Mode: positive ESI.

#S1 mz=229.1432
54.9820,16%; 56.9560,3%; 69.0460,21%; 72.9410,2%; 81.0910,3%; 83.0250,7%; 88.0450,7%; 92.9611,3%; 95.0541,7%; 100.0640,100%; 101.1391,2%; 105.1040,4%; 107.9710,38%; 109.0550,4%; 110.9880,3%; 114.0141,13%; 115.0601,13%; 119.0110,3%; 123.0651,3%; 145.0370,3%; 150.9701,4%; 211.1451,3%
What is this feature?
Tentative composition C12H21O4+. Another ion of the same compound would help confirm this. Much of the strong signal is not assigned to this ion. RT = 99 s

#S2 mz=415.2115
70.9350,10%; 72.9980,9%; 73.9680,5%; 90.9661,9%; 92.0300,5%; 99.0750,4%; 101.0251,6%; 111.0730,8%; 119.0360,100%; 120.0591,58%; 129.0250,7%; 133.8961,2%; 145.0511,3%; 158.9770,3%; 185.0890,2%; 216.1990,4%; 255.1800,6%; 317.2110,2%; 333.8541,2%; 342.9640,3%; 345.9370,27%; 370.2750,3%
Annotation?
Tentative composition C24H31O6+. This scan alone may not settle the call. Much of the strong signal is not assigned to this ion. RT = 102 s

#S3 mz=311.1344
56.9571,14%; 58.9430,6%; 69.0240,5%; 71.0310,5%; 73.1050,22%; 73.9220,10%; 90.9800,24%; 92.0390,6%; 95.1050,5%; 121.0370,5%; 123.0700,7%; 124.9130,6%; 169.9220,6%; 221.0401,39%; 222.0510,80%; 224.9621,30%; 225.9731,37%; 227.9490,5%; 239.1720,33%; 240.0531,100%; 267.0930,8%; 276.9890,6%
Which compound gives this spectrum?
Likely siloxane background ion. This scan alone may not settle the call. (p = 0.93). RT = 102 s

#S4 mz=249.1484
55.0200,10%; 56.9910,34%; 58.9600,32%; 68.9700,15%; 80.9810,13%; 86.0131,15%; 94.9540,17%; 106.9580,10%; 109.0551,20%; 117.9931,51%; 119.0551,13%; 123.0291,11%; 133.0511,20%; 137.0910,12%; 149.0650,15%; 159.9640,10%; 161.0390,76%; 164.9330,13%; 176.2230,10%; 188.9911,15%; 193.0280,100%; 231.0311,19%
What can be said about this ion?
Tentative composition C15H21O3+. Much of the strong signal is not assigned to this ion. RT = 102 s

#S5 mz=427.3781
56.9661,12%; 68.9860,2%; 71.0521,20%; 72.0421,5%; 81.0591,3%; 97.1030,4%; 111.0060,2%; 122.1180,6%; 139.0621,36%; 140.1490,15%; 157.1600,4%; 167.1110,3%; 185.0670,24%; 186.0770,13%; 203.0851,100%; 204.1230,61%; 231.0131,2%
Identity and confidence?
Composition C26H51O4+; not identified further. This scan alone may not settle the call. Much of the strong signal is not assigned to this ion. RT = 102 s

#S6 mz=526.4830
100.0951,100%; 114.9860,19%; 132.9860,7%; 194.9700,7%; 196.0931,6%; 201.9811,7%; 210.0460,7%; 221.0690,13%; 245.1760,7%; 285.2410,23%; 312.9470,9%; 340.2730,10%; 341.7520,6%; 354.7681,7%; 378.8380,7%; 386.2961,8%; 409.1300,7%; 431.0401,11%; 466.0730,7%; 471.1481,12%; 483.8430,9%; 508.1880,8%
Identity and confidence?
Tentative composition C32H64NO4+. Much of the strong signal is not assigned to this ion. RT = 99 s

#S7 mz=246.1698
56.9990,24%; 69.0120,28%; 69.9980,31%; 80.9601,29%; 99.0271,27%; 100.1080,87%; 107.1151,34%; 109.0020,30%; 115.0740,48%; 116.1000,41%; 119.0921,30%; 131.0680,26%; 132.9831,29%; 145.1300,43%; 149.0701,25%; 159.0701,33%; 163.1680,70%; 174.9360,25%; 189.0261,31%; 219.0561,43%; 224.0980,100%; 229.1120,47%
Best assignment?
Tentative composition C12H24NO4+. Much of the strong signal is not assigned to this ion. RT = 102 s

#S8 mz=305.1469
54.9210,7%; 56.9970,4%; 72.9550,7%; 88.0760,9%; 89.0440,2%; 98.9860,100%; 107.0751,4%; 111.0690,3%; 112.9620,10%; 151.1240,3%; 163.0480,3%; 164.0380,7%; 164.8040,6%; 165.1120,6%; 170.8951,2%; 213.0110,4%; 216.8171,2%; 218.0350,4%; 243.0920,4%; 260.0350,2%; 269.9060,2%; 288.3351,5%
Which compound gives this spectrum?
Tentative composition C14H22N2NaO4+. Another ion of the same compound would help confirm this. Much of the strong signal is not assigned to this ion. RT = 100 s

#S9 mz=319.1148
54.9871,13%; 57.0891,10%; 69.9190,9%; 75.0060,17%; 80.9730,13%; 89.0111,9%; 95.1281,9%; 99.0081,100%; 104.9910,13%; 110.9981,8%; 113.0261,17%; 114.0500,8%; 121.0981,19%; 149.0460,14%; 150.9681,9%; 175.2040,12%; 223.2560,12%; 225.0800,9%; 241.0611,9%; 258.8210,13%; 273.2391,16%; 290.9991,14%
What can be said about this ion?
Tentative composition C15H20NaO6+. RT = 99 s

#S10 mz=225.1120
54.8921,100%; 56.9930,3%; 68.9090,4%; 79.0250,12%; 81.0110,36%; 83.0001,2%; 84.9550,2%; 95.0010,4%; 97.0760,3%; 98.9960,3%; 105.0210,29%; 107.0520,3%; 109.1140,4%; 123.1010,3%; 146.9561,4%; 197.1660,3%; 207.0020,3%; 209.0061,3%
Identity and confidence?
Composition C12H17O4+; not identified further. This scan alone may not settle the call. Much of the strong signal is not assigned to this ion. RT = 103 s

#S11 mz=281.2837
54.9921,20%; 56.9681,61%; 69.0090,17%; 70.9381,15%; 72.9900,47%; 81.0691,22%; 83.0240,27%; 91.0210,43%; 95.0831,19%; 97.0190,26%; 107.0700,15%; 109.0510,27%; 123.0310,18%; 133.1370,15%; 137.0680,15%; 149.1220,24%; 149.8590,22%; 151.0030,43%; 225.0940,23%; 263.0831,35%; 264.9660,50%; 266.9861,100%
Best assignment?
Not annotated. RT = 102 s

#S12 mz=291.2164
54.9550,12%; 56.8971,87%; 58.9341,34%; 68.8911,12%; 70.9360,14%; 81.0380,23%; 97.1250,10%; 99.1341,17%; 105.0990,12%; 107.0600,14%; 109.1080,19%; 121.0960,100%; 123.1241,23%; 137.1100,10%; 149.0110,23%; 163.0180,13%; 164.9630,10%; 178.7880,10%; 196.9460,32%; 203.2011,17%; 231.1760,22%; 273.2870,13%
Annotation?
Not annotated. RT = 102 s

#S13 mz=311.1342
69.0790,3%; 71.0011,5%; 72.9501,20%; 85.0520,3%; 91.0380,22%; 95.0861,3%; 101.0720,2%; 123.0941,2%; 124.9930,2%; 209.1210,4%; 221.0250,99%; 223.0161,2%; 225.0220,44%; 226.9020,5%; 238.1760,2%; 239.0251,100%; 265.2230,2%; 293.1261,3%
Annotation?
Likely siloxane background ion. This scan alone may not settle the call. (p = 0.93). RT = 100 s

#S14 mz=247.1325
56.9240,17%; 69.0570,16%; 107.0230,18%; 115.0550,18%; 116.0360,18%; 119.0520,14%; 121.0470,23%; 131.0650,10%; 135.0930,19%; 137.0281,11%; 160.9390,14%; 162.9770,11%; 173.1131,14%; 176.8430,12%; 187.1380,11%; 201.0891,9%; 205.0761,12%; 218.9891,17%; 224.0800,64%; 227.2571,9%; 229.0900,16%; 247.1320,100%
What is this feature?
Neutral losses: C2H6O to 201.0891. RT = 99 s

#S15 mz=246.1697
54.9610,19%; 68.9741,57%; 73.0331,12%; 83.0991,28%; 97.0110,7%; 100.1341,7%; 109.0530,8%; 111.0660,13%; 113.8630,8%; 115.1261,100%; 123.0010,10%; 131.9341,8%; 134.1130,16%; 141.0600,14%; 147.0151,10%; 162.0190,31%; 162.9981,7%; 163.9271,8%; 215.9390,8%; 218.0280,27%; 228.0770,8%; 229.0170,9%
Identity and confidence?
Tentative composition C12H24NO4+. This scan alone may not settle the call. Much of the strong signal is not assigned to this ion. RT = 100 s

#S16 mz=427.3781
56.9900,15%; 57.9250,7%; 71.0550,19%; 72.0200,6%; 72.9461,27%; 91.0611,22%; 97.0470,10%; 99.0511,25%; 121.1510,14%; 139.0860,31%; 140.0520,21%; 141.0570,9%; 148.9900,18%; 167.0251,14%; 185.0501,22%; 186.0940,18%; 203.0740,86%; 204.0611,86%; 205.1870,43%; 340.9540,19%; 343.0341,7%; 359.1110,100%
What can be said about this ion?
Composition C26H51O4+; not identified further. This scan alone may not settle the call. Much of the strong signal is not assigned to this ion. RT = 103 s

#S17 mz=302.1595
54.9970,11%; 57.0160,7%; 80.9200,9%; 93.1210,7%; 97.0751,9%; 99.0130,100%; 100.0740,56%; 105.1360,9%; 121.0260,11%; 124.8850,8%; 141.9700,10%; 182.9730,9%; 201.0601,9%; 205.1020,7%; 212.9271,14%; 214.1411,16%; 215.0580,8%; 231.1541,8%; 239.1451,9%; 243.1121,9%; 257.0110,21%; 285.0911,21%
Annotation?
Composition C14H24NO6+; not identified further. This scan alone may not settle the call. Much of the strong signal is not assigned to this ion. RT = 100 s

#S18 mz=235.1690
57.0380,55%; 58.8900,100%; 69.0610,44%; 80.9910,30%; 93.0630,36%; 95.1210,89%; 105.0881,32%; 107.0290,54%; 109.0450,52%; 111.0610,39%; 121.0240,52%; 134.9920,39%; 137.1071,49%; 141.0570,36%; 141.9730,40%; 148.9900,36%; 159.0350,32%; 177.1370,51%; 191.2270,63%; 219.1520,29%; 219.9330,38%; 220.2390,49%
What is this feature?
Tentative composition C15H23O2+. Much of the strong signal is not assigned to this ion. RT = 100 s

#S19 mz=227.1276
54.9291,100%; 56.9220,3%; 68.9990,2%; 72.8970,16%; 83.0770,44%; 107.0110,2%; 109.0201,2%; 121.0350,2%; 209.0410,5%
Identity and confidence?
Composition C12H19O4+; not identified further. This scan alone may not settle the call. Much of the strong signal is not assigned to this ion. RT = 102 s

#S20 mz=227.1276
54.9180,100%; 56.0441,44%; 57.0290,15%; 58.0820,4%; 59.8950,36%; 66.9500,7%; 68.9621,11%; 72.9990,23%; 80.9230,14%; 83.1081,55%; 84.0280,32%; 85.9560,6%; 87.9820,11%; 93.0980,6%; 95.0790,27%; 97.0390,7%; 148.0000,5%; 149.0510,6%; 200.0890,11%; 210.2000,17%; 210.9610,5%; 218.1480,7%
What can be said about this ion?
Composition C12H19O4+; not identified further. This scan alone may not settle the call. Much of the strong signal is not assigned to this ion. RT = 103 s

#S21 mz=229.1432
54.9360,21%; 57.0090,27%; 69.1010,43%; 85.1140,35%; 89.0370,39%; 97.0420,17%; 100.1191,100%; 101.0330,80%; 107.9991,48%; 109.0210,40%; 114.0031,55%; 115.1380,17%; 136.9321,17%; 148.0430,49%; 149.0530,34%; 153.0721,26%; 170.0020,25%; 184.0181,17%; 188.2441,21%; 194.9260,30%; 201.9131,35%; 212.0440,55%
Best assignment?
Tentative composition C12H21O4+. Another ion of the same compound would help confirm this. Much of the strong signal is not assigned to this ion. RT = 101 s

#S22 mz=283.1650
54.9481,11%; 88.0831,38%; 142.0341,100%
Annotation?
Tentative composition C14H23N2O4+. This scan alone may not settle the call. Much of the strong signal is not assigned to this ion. RT = 103 s

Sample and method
Species: Homo sapiens
Mass spectrometer: Orbitrap Eclipse
Sample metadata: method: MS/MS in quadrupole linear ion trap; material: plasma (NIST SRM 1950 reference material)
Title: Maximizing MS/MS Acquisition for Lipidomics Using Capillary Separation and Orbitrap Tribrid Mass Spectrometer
